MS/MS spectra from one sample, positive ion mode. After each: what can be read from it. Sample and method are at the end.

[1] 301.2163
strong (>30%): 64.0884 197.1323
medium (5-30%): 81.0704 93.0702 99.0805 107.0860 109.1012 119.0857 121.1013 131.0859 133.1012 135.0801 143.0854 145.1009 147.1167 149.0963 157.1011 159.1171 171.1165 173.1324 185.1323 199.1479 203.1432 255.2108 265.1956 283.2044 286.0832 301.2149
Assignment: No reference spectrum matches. No confident formula. Low-mass fragments fit 173.1324 C13H17+, 171.1165 C13H15+, 159.1171 C12H15+, 157.1011 C12H13+, 149.0963 C10H13O+, 147.1167 C11H15+, 145.1009 C11H13+, 143.0854 C11H11+, 133.1012 C10H13+, 131.0859 C10H11+, 119.0857 C9H11+, 109.1012 C8H13+, 107.0860 C8H11+, 99.0805 C6H11O+, 93.0702 C7H9+, 81.0704 C6H9+. Observed at 4.6 min.

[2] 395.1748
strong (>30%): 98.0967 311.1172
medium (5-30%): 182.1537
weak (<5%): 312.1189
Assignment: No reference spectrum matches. No confident formula. Low-mass fragments fit 98.0967 C6H12N+. Observed at 4.6 min.

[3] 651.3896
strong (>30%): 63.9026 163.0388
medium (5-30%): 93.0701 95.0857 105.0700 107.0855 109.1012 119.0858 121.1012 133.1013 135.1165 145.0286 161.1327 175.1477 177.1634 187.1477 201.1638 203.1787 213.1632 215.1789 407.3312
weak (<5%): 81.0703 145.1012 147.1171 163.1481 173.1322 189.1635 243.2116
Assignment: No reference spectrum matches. No confident formula. Low-mass fragments fit 161.1327 C12H17+, 133.1013 C10H13+, 119.0858 C9H11+, 109.1012 C8H13+, 107.0855 C8H11+, 105.0700 C8H9+, 95.0857 C7H11+, 93.0701 C7H9+. Observed at 4.6 min.

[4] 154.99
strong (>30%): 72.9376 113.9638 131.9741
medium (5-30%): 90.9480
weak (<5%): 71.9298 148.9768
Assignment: Likely inorganic or metal-containing ion. Confidence 0.80. Observed at 4.7 min.

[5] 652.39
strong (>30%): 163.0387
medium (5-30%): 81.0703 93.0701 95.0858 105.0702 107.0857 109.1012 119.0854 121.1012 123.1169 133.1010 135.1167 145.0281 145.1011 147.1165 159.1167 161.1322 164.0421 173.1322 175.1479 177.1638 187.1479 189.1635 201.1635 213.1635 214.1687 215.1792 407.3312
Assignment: Tentative composition C39H55O8+. The selected precursor is its M+1 isotope peak. Confidence 0.72. Observed at 4.7 min.

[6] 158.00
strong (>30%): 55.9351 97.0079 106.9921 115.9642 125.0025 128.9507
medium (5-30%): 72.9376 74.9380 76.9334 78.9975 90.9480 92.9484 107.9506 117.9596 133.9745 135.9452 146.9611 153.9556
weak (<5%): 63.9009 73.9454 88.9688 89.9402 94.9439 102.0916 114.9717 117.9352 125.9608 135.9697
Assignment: Likely inorganic or metal-containing ion. Confidence 0.80. Observed at 4.7 min.

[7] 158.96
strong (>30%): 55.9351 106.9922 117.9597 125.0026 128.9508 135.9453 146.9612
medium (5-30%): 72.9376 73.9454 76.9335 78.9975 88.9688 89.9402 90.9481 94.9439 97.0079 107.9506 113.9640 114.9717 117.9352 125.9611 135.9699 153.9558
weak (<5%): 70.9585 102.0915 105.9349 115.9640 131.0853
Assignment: Likely calcium adduct ion: CaC4H2NO2Na+. Confidence 0.69. Observed at 4.7 min.

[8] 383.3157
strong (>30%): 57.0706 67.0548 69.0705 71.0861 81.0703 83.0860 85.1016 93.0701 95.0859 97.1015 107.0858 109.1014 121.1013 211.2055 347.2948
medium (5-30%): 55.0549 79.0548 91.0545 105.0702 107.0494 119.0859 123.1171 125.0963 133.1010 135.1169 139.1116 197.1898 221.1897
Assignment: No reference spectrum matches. No confident formula. Low-mass fragments fit 139.1116 C9H15O+, 133.1010 C10H13+, 125.0963 C8H13O+, 123.1171 C9H15+, 119.0859 C9H11+, 109.1014 C8H13+, 107.0858 C8H11+, 107.0494 C7H7O+, 105.0702 C8H9+, 97.1015 C7H13+, 95.0859 C7H11+, 93.0701 C7H9+, 91.0545 C7H7+, 85.1016 C6H13+, 83.0860 C6H11+, 81.0703 C6H9+, 79.0548 C6H7+, 71.0861 C5H11+, 69.0705 C5H9+, 67.0548 C5H7+, 57.0706 C4H9+. Possible markers: 91.0545 (benzyl or tropylium). Observed at 4.7 min.

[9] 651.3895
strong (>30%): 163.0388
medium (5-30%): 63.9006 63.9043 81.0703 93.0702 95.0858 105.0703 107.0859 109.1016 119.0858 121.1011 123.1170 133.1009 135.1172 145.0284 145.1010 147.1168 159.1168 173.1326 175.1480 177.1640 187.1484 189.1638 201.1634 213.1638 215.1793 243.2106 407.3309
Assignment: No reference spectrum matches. No confident formula. Low-mass fragments fit 173.1326 C13H17+, 159.1168 C12H15+, 147.1168 C11H15+, 145.1010 C11H13+, 133.1009 C10H13+, 123.1170 C9H15+, 119.0858 C9H11+, 109.1016 C8H13+, 107.0859 C8H11+, 105.0703 C8H9+, 95.0858 C7H11+, 93.0702 C7H9+, 81.0703 C6H9+. Observed at 4.7 min.

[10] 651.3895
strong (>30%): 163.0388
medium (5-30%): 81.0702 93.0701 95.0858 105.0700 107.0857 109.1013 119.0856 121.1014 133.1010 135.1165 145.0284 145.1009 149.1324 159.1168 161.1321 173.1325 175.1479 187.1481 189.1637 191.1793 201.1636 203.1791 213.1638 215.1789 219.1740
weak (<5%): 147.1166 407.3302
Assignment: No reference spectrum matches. No confident formula. Low-mass fragments fit 173.1325 C13H17+, 161.1321 C12H17+, 159.1168 C12H15+, 149.1324 C11H17+, 145.1009 C11H13+, 133.1010 C10H13+, 119.0856 C9H11+, 109.1013 C8H13+, 107.0857 C8H11+, 105.0700 C8H9+, 95.0858 C7H11+, 93.0701 C7H9+, 81.0702 C6H9+. Observed at 4.8 min.

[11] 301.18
strong (>30%): 81.0705 93.0702 95.0860 105.0702 107.0858 109.1014 119.0857 121.1013 131.0858 133.1012 135.0804 135.1170 145.1011 147.1167 157.1012 159.1168 161.0957 163.1116 171.1167 173.1324 175.1118 185.1323 199.1481 213.1629 241.1948 255.2107 283.2048 301.1799
Assignment: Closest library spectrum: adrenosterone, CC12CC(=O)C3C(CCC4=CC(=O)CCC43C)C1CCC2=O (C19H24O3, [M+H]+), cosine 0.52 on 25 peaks; too weak to name it. No confident formula. Low-mass fragments fit 173.1324 C13H17+, 171.1167 C13H15+, 163.1116 C11H15O+, 159.1168 C12H15+, 157.1012 C12H13+, 147.1167 C11H15+, 145.1011 C11H13+, 135.0804 C9H11O+, 133.1012 C10H13+, 131.0858 C10H11+, 119.0857 C9H11+, 109.1014 C8H13+, 107.0858 C8H11+, 105.0702 C8H9+, 95.0860 C7H11+, 93.0702 C7H9+, 81.0705 C6H9+. Observed at 4.8 min.

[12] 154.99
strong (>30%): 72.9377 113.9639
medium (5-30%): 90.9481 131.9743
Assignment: Likely inorganic or metal-containing ion. Confidence 0.80. Observed at 4.8 min.

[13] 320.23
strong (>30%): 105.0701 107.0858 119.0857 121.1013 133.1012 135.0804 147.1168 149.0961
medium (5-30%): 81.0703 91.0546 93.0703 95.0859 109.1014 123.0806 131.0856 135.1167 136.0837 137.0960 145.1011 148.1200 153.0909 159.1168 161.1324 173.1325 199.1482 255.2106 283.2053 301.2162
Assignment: Tentative composition C20H31O3+. The selected precursor is its M+1 isotope peak. Confidence 0.84. Observed at 4.8 min.

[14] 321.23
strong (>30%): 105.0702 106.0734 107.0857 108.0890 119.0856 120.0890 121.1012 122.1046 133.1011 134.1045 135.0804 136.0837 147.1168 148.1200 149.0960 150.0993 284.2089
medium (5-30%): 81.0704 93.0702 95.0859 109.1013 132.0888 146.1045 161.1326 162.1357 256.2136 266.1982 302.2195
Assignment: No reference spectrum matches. No confident formula. Low-mass fragments fit 161.1326 C12H17+, 147.1168 C11H15+, 133.1011 C10H13+, 119.0856 C9H11+, 109.1013 C8H13+, 107.0857 C8H11+, 105.0702 C8H9+, 95.0859 C7H11+, 93.0702 C7H9+, 81.0704 C6H9+. Observed at 4.8 min.

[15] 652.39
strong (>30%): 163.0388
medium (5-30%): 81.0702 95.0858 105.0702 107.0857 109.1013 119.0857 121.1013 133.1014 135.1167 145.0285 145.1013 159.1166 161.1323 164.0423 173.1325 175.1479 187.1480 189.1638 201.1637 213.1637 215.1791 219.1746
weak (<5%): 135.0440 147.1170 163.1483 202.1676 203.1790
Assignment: Ion C39H55O8+, likely [M+H]+ of C39H54O8; structure open. The selected precursor is its M+1 isotope peak. Confidence 0.73. Observed at 4.8 min.

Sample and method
Source: Euphorbiaceae
Mass spectrometer: Q-Exactive Plus
Preparation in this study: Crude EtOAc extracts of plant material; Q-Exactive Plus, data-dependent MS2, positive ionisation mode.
Extract: ethyl acetate
Material: plant crude extract
Setting: New Caledonia
Method: Q-Exactive Plus, ddMS2, positive mode
Title: New Caledonian Euphorbiaceae part1
